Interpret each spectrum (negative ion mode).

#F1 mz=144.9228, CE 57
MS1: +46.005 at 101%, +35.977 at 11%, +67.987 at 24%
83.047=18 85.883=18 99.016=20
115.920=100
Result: Likely inorganic or metal-containing ion. Estimated probability 0.65. RT 3.7 min.

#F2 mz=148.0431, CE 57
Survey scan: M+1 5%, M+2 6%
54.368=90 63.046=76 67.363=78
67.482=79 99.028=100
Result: Best ion formula, uncertain: C5H8NO4-. The selected precursor is its M+2 isotope peak. RT 3.7 min.

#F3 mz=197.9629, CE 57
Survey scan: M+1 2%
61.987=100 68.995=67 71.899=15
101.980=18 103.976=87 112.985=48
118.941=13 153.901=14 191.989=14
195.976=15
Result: Probably not a sample metabolite as such: salt cluster ion, C2NO5F3Na-. Estimated probability 0.97. RT 3.6 min.

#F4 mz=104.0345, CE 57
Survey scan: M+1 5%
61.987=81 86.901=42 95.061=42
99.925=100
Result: Composition C3H6NO3-; not identified further. This scan alone may not settle the call. Some main peaks are unassigned, so the spectrum may be mixed. RT 3.7 min.

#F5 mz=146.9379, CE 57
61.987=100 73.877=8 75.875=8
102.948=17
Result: Likely inorganic or metal-containing ion. Estimated probability 0.65. The spectrum may be mixed. RT 3.7 min.

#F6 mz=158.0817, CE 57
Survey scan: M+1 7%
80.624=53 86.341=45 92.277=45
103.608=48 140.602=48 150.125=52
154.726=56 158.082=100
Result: Best ion formula, uncertain: C7H12NO3-. This scan alone may not settle the call. Some main peaks are unassigned, so the spectrum may be mixed. RT 3.6 min.

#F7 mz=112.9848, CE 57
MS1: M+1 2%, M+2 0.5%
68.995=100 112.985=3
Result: Likely Trifluoroacetic acid, O=C(O)C(F)(F)F (C2HF3O2, [M-H]-). Class: Carboxylic acids and derivatives. This scan alone may not settle the call. Estimated probability 0.77. RT 3.6 min.
Peak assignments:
  m/z 68.995 CF3- (loss of CO2)
  m/z 112.985 C2F3O2- (precursor)
Chance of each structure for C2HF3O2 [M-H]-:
  Trifluoroacetic acid, O=C(O)C(F)(F)F: 77%
  not listed: 23%

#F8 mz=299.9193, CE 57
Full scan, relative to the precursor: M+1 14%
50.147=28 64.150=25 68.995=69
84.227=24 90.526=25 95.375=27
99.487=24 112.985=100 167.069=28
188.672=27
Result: Likely inorganic or metal-containing ion. This scan alone may not settle the call. Estimated probability 0.78. RT 3.7 min.

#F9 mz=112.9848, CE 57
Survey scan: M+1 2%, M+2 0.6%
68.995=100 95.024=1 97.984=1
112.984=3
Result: Likely Trifluoroacetic acid, O=C(O)C(F)(F)F (C2HF3O2, [M-H]-). Estimated probability 0.74. RT 3.7 min.
Peak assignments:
  m/z 68.995 CF3- (loss of CO2)
  m/z 112.984 C2F3O2- (precursor)
Chance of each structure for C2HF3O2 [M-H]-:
  Trifluoroacetic acid, O=C(O)C(F)(F)F: 74%
  not listed: 26%

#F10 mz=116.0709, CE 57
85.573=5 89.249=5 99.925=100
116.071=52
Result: Composition C5H10NO2-; not identified further. This scan alone may not settle the call. The spectrum may be mixed. RT 3.7 min.

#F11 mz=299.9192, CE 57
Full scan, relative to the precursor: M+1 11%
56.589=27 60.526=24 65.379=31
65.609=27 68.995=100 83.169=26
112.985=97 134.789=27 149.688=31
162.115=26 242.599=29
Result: Likely inorganic or metal-containing ion. This scan alone may not settle the call. Estimated probability 0.78. RT 3.6 min.

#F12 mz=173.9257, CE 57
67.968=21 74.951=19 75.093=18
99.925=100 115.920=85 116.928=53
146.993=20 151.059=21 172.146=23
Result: Likely metal adduct ion. Estimated probability 0.86. RT 3.7 min.

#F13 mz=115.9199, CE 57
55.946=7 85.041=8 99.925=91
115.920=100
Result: Likely inorganic or metal-containing ion. This scan alone may not settle the call. Estimated probability 0.78. The spectrum may be mixed. RT 3.7 min.

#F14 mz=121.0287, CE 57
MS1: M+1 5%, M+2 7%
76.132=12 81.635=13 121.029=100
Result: Best ion formula, uncertain: C7H5O2-. May be an in-source fragment. RT 3.7 min.

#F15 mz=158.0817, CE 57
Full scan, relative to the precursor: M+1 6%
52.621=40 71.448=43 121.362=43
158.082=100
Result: Best ion formula, uncertain: C7H12NO3-. This scan alone may not settle the call. Some main peaks are unassigned, so the spectrum may be mixed. RT 3.7 min.

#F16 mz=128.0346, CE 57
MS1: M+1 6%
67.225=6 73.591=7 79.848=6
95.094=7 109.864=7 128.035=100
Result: Composition C5H6NO3-; not identified further. This scan alone may not settle the call. RT 3.6 min.

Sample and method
MS platform: Thermo Q Exactive HF hybrid Orbitrap
Treatment: Vesamicolhydrochloride
Medium: Brain Heart Infusion
Material: bacterial growth medium
Run type: medium control
Dose: 20 µM
This injection: sample source: bacterial growth media
Study: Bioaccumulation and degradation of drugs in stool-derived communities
